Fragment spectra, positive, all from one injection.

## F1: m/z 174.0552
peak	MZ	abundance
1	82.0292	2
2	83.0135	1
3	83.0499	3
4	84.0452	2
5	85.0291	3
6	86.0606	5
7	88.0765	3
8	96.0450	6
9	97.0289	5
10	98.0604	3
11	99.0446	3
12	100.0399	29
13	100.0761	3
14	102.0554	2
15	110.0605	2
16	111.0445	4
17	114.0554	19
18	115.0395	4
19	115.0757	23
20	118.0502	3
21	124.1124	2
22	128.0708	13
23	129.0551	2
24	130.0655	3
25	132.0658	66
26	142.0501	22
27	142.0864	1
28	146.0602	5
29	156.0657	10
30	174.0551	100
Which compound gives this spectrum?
Ion formula C10H8NO2+; adduct and structure open. Retention time: 60 s.

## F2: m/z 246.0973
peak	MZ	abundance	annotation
1	86.0971	1	C5H12N+
2	88.0399	1	C3H6NO2+
3	94.0657	2	C6H8N+
4	98.0605	2	C5H8NO+
5	100.0761	1	C5H10NO+
6	122.0603	4	C7H8NO+
7	124.0760	4	C7H10NO+
8	125.0599	2	C7H9O2+
9	126.0552	2	C6H8NO2+
10	136.0759	6	C8H10NO+
11	138.0552	2	C7H8NO2+
12	140.0707	3	C7H10NO2+
13	141.0782	1
14	146.0813	5	C6H12NO3+
15	150.0550	2	C8H8NO2+ (C2H8O4 lost)
16	152.0707	16	C8H10NO2+ (C2H6O4 lost)
17	153.0547	2	C8H9O3+ (C2H7NO3 lost)
18	154.0502	2	C7H8NO3+ (C3H8O3 lost)
19	154.0864	7	C8H12NO2+ (C2H4O4 lost)
20	164.0706	4	C9H10NO2+ (CH6O4 lost)
21	168.0656	6	C8H10NO3+ (C2H6O3 lost)
22	169.0735	2
23	170.0813	1	C8H12NO3+ (C2H4O3 lost)
24	172.0606	4	C7H10NO4+ (C3H6O2 lost)
25	180.0655	2	C9H10NO3+ (CH6O3 lost)
26	182.0813	7	C9H12NO3+ (CH2O2 + H2O lost)
27	186.0762	1	C8H12NO4+ (C2H4O2 lost)
28	187.1031	3
29	196.0606	2	C9H10NO4+ (CH6O2 lost)
30	198.0764	5	C9H12NO4+ (CH4O2 lost)
31	200.0919	30	C9H14NO4+ (CH2O2 lost)
32	210.0763	11	C10H12NO4+ (2 H2O lost)
33	228.0863	4	C10H14NO5+ (H2O lost)
34	231.0734	2
35	231.0934	2
36	246.0974	100	precursor
Identity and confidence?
[M+H]+ of C10H15NO6; best candidate, uncertain: Mycosporine glycine, COC1=C(NCC(=O)O)CC(O)(CO)CC1=O. Class: Carboxylic acids and derivatives. Retention time: 50 s.
Possible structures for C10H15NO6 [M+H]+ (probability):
- Mycosporine glycine, COC1=C(NCC(=O)O)CC(O)(CO)CC1=O, p=53%
- something else, p=47%

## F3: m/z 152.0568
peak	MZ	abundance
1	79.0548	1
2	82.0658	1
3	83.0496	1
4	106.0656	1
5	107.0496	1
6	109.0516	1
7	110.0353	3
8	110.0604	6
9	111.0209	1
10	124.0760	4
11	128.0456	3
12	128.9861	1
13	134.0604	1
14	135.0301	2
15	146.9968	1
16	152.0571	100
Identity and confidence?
Ion formula C5H6N5O+; adduct and structure open. Retention time: 52 s.

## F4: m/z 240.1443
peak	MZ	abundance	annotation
1	79.0549	25	C6H7+
2	85.0291	65	C4H5O2+
3	87.0448	53	C4H7O2+
4	89.0605	31	C4H9O2+
5	95.0497	49	C6H7O+
6	97.0290	50	C5H5O2+
7	99.0444	56	C5H7O2+
8	109.0291	54	C6H5O2+
9	113.0242	36	C5H5O3+
10	125.0599	35	C7H9O2+
11	127.0393	100	C6H7O3+
12	145.0500	26	C6H9O4+ (C3H13NO2 lost)
13	149.0958	26
14	155.0344	60
15	164.0710	53
16	166.1239	23
17	173.0450	45
18	177.0911	30
19	187.0609	47
20	194.0815	30
21	194.1174	33
22	195.1232	28	C8H19O5+ (CH3NO lost)
23	222.0772	44
24	222.1142	38
25	222.1504	42
Identity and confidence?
Tentative composition C9H22NO6+. This ion alone may not settle the call. Retention time: 48 s.

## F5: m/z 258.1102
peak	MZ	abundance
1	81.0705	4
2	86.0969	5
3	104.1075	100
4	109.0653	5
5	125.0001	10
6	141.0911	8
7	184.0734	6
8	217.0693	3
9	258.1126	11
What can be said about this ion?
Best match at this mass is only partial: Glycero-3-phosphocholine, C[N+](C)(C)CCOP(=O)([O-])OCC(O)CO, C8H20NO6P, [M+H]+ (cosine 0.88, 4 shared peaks). Formula candidates: C8H21NO6P+ (score 0.53, explains 81%); C10H21KNO4+ (score 0.23, explains 83%); C13H17NNaO3+ (score 0.11, explains 83%). If C8H21NO6P+: peaks explained: 184.0734 C5H15NO4P+, 141.0911 C8H13O2+, 125.0001 C2H6O4P+, 109.0653 C7H9O+, 104.1075 C5H14NO+, 86.0969 C5H12N+, 81.0705 C6H9+. Retention time: 47 s.

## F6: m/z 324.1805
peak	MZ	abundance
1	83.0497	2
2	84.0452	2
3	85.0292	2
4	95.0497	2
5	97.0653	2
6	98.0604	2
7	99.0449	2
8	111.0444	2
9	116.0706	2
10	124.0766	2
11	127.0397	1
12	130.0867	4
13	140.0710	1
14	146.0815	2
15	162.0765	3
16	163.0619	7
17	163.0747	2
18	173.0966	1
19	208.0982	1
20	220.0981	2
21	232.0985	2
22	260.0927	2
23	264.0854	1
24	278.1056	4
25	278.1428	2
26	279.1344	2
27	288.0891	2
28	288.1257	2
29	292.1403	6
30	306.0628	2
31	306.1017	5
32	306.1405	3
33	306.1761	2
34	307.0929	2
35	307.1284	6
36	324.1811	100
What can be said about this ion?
Tentative composition C17H26NO5+. This scan alone may not settle the call. Retention time: 67 s.

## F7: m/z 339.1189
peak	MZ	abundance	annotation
1	105.0706	10	C8H9+
2	110.0607	6	C6H8NO+
3	113.0603	9	C6H9O2+
4	124.0760	7	C7H10NO+
5	133.1011	6
6	135.0805	6	C9H11O+
7	136.0762	6	C8H10NO+
8	147.0816	5	C10H11O+
9	149.0965	6	C10H13O+
10	159.0812	6	C11H11O+
11	163.0760	6	C10H11O2+
12	173.0963	6	C12H13O+
13	187.1125	7	C13H15O+
14	189.0916	6	C12H13O2+
15	215.0713	5	C13H11O3+
16	230.0814	5	C13H12NO3+
17	232.0984	6
18	247.1084	8	C13H15N2O3+ (C2H4O4 lost)
19	259.1079	8	C14H15N2O3+ (CH4O4 lost)
20	260.0922	5	C14H14NO4+ (CH5NO3 lost)
21	275.1022	19
22	276.0885	7
23	277.1186	12	C14H17N2O4+ (CH2O3 lost)
24	279.0961	7
25	293.1131	22	C14H17N2O5+ (CH2O2 lost)
26	293.1464	6
27	294.0990	6
28	294.1364	6
29	303.0969	19
30	303.1327	12
31	321.0708	7
32	321.1087	69	C15H17N2O6+ (H2O lost)
33	321.1447	24
34	322.0930	17	C15H16NO7+ (NH3 lost)
35	322.1318	14
36	339.1190	100	precursor
Best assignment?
C15H19N2O7+; most likely C15H18N2O7 as [M+H]+. No structure assigned. Retention time: 65 s.

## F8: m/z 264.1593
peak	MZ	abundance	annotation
1	83.0496	1	C5H7O+
2	84.0452	2	C4H6NO+
3	85.0291	1	C4H5O2+
4	95.0498	1	C6H7O+
5	104.0710	1	C4H10NO2+
6	111.0446	2	C6H7O2+
7	126.0553	3	C6H8NO2+
8	128.0710	1	C6H10NO2+
9	134.0816	1	C5H12NO3+
10	138.0553	1	C7H8NO2+
11	140.0705	1	C7H10NO2+
12	144.0657	16	C6H10NO3+
13	146.0966	1	C10H12N+
14	162.0917	1	C10H12NO+
15	176.0712	1	C10H10NO2+ (C5H12O lost)
16	190.0711	2
17	190.0864	1	C11H12NO2+ (C4H10O lost)
18	190.1230	1	C12H16NO+ (C3H6O2 lost)
19	196.0972	1	C10H14NO3+ (C5H8 lost)
20	200.1066	1	C13H14NO+ (C2H8O2 lost)
21	202.1234	1	C13H16NO+ (C2H6O2 lost)
22	204.1027	1	C12H14NO2+ (C3H8O lost)
23	214.1077	1
24	218.1181	2	C13H16NO2+ (C2H6O lost)
25	219.1129	1
26	220.0966	1	C12H14NO3+ (C3H8 lost)
27	220.1338	1	C13H18NO2+ (C2H4O lost)
28	228.1021	1
29	232.0966	1
30	232.1181	2
31	236.0920	1
32	246.0765	1
33	246.1120	5
34	246.1497	2	C15H20NO2+ (H2O lost)
35	247.1125	1
36	264.1599	100	precursor
Annotation?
Tentative composition C15H22NO3+. Retention time: 76 s.

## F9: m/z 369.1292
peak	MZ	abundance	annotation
1	83.0500	14	C5H7O+
2	99.0448	16	C5H7O2+
3	104.1073	13	C5H14NO+
4	110.0607	18	C6H8NO+
5	111.0446	11	C6H7O2+
6	127.0389	12	C6H7O3+
7	147.0813	13	C10H11O+
8	152.0710	14	C8H10NO2+
9	163.0755	13	C10H11O2+
10	171.0800	12	C12H11O+
11	175.0754	14	C11H11O2+
12	215.1071	12	C14H15O2+
13	217.0856	16	C13H13O3+
14	241.0872	16	C15H13O3+
15	244.0981	14	C14H14NO3+
16	260.0923	16	C14H14NO4+
17	262.1078	14	C14H16NO4+
18	277.1107	19
19	278.1023	12	C14H16NO5+ (C2H5NO3 lost)
20	287.0934	16
21	290.1027	12	C15H16NO5+ (CH5NO3 lost)
22	291.0970	13
23	305.1108	34	C12H19NO8+•
24	306.0989	25
25	307.1274	16
26	309.1069	12
27	323.1241	29	C15H19N2O6+ (CH2O2 lost)
28	333.1076	44
29	334.0952	25
30	334.1352	15
31	351.0783	18
32	351.1192	100	C16H19N2O7+ (H2O lost)
33	351.1578	16
34	352.1018	50
35	352.1454	21
36	369.1295	98	precursor
What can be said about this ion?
Ion formula C16H21N2O8+; adduct and structure open. This scan alone may not settle the call. Retention time: 77 s.

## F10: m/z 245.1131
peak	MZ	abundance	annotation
1	81.0705	3	C6H9+
2	86.0606	3	C4H8NO+
3	86.0971	5	C5H12N+
4	93.0703	4	C7H9+
5	95.0500	4	C6H7O+
6	99.0444	4	C5H7O2+
7	100.0761	4	C5H10NO+
8	110.0605	3	C6H8NO+
9	111.0445	4	C6H7O2+
10	128.0714	2	C6H10NO2+
11	132.0658	8	C5H10NO3+
12	137.0709	3	C7H9N2O+
13	138.0549	2	C7H8NO2+
14	140.0708	3	C7H10NO2+
15	144.0654	8	C6H10NO3+
16	146.0813	19	C6H12NO3+ (C4H5NO2 lost)
17	153.0548	2	C8H9O3+ (C2H8N2O2 lost)
18	156.0656	3	C7H10NO3+ (C3H7NO2 lost)
19	157.1010	3
20	163.0868	2	C9H11N2O+ (CH6O4 lost)
21	168.0654	2	C8H10NO3+ (C2H7NO2 lost)
22	171.0793	3
23	171.1167	3
24	181.0972	9	C9H13N2O2+ (CH2O2 + H2O lost)
25	185.0937	6
26	186.1002	26
27	199.0744	4
28	199.1093	6
29	203.1027	12	C8H15N2O4+ (C2H2O lost)
30	203.1397	4
31	209.0936	6
32	227.0811	5
33	227.1036	4	C10H15N2O4+ (H2O lost)
34	227.1404	2
35	230.0900	17	C9H14N2O5+•
36	245.1137	100	precursor
Best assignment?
[M+H]+ of C10H16N2O5; best candidate, uncertain: palythine, COC1C(=N)CC(O)(CO)CC1=NCC(=O)O. Class: Carboxylic acids and derivatives. Retention time: 66 s.
Possible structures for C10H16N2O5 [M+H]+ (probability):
- palythine, COC1C(=N)CC(O)(CO)CC1=NCC(=O)O, p=62%
- something else, p=38%

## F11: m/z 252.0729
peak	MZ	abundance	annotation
1	99.0448	1
2	104.1076	1
3	109.0653	1
4	127.0393	4	C6H7O3+
5	135.0668	1
6	136.0620	38	C5H6N5+ protonated adenine
7	139.0391	1
8	148.0620	5	C6H6N5+
9	160.0613	1
10	162.0776	55	C7H8N5+ (C2H2O4 lost)
11	167.0700	2
12	178.0864	1
13	185.0811	2
14	188.0569	20	C8H6N5O+ (CH2O2 + H2O lost)
15	192.0518	28	C7H6N5O2+ (piece *C(Nc1ncnc2[nH]cnc12)C(=O)O)
16	192.1014	4
17	199.0602	2
18	206.0670	17	C8H8N5O2+ (CH2O2 lost)
19	206.1169	2
20	216.0511	2
21	220.0966	1
22	234.0612	17
23	234.1119	4
24	234.1493	1
25	252.0723	100	precursor
What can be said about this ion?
Likely 2-(9H-purin-6-ylamino)butanedioic acid, O=C(O)CC(Nc1ncnc2[nH]cnc12)C(=O)O (C9H9N5O4, [M+H]+). Class: Carboxylic acids and derivatives. Retention time: 55 s.
Possible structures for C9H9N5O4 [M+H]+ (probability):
- 2-(9H-purin-6-ylamino)butanedioic acid, O=C(O)CC(Nc1ncnc2[nH]cnc12)C(=O)O, p=72%
- something else, p=28%

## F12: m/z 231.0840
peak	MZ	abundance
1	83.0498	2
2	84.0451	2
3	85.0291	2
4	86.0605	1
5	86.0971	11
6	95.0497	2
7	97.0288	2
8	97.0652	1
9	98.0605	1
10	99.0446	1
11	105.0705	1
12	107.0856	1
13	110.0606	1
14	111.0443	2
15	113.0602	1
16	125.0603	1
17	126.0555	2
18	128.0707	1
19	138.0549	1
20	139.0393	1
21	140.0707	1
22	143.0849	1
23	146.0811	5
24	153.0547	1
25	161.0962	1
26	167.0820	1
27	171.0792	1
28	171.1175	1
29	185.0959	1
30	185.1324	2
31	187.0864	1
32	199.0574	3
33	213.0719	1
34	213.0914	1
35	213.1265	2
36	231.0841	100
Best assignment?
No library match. No formula scored well. Precursor loses CH4O to 199.0574. By mass alone: 171.1175 C13H15+, 167.0820 C8H11N2O2+, 140.0707 C7H10NO2+, 138.0549 C7H8NO2+, 128.0707 C6H10NO2+, 126.0555 C6H8NO2+, 110.0606 C6H8NO+, 107.0856 C8H11+, 105.0705 C8H9+, 98.0605 C5H8NO+, 95.0497 C6H7O+, 86.0605 C4H8NO+. Retention time: 55 s.

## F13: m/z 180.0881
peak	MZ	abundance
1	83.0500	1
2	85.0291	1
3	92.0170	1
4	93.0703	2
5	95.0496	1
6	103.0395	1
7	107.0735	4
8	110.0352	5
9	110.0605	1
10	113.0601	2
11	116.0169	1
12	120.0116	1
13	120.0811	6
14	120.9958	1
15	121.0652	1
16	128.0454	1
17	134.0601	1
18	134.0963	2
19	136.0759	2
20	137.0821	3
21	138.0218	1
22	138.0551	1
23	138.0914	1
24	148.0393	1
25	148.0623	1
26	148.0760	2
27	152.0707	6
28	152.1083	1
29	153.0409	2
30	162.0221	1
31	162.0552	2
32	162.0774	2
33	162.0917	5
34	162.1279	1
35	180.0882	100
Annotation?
C7H10N5O+; most likely C7H9N5O as [M+H]+. No structure assigned. Retention time: 67 s.

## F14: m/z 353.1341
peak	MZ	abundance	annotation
1	83.0495	5	C5H7O+
2	85.0291	5	C4H5O2+
3	95.0498	6	C6H7O+
4	125.0600	5	C7H9O2+
5	136.0755	5	C8H10NO+
6	138.0551	7	C7H8NO2+
7	148.0762	6	C9H10NO+
8	157.1018	5	C12H13+
9	159.1167	5	C12H15+
10	173.0963	8	C12H13O+
11	177.0918	6	C11H13O2+
12	187.0756	7	C12H11O2+
13	189.0920	5	C12H13O2+
14	201.0901	6
15	263.1020	7
16	271.1333	5
17	272.0916	6	C15H14NO4+ (CH7NO3 lost)
18	275.1020	10
19	289.0765	5
20	289.1153	16	C12H19NO7+•
21	290.1029	7	C15H16NO5+ (CH5NO2 lost)
22	291.0974	5	C14H15N2O5+ (C2H6O2 lost)
23	291.1335	10
24	293.1134	10	C14H17N2O5+ (C2H4O2 lost)
25	300.0885	5
26	307.0922	9
27	307.1285	16
28	317.1119	16
29	318.0984	12	C16H16NO6+ (H2O + NH3 lost)
30	321.1087	6	C15H17N2O6+ (CH4O lost)
31	335.0872	16
32	335.1241	54	C16H19N2O6+ (H2O lost)
33	335.1596	10
34	336.1122	18
35	336.1552	5
36	353.1353	100	precursor
Which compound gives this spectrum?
Tentative composition C16H21N2O7+. Retention time: 72 s.

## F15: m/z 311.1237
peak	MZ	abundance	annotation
1	75.0448	4	C3H7O2+
2	83.0498	4	C5H7O+
3	86.0970	7	C5H12N+
4	95.0497	4	C6H7O+
5	105.0704	5	C8H9+
6	107.0860	4	C8H11+
7	110.0607	4	C6H8NO+
8	111.0442	5	C6H7O2+
9	124.0762	4	C7H10NO+
10	126.0552	5	C6H8NO2+
11	138.0553	5	C7H8NO2+
12	159.0800	4	C11H11O+
13	162.0221	16
14	176.1072	4	C11H14NO+
15	177.0908	4	C11H13O2+
16	209.1158	8
17	219.1141	4	C12H15N2O2+ (C2H4O4 lost)
18	231.1126	7	C13H15N2O2+ (CH4O4 lost)
19	232.0969	6	C13H14NO3+ (CH5NO3 lost)
20	233.0932	5	C12H13N2O3+ (C2H6O3 lost)
21	237.1108	8
22	247.1118	11
23	248.0916	8	C13H14NO4+ (CH5NO2 lost)
24	249.1240	7	C13H17N2O3+ (CH2O3 lost)
25	250.1077	4	C13H16NO4+ (CH3NO2 lost)
26	251.1027	5	C12H15N2O4+ (C2H4O2 lost)
27	265.1183	12	C13H17N2O4+ (CH2O2 lost)
28	266.1035	4	C13H16NO5+ (CH3NO lost)
29	267.1345	4	C13H19N2O4+ (CO2 lost)
30	275.1022	15
31	276.0874	7	C14H14NO5+ (H2O + NH3 lost)
32	293.0769	6
33	293.1137	55	C14H17N2O5+ (H2O lost)
34	293.1501	11
35	294.0955	11
36	311.1247	100	precursor
Which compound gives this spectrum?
C14H19N2O6+; most likely C14H18N2O6 as [M+H]+. No structure assigned. Retention time: 66 s.

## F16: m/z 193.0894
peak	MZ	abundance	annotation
1	75.0448	3
2	81.0342	3
3	84.0576	39
4	87.0270	4
5	89.0241	3
6	97.0289	10	C5H5O2+ (C3H12OS lost)
7	99.0446	7	C5H7O2+ (C3H10OS lost)
8	103.0395	16	C4H7O3+ (C4H10S lost)
9	113.0601	8	C6H9O2+ (C2H8OS lost)
10	117.0552	3
11	129.0186	2
12	131.0705	100	C6H11O3+ (C2H6S lost)
13	133.1016	2
14	143.0164	4
15	147.0475	64	C6H11O2S+ (C2H6O lost)
16	147.0798	3
17	161.0269	10
Annotation?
Tentative composition C8H17O3S+. This scan alone may not settle the call. Retention time: 52 s.
Possible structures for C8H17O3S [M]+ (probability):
- COC(=O)CC(O)CC[S+](C)C (in silico), p=10%
- something else, p=90%

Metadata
Source given for the study: environmental samples
Acquired on: Q Exactive
Preparation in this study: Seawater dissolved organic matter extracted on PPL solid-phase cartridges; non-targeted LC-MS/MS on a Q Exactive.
Extract: PPL solid-phase extraction
Material: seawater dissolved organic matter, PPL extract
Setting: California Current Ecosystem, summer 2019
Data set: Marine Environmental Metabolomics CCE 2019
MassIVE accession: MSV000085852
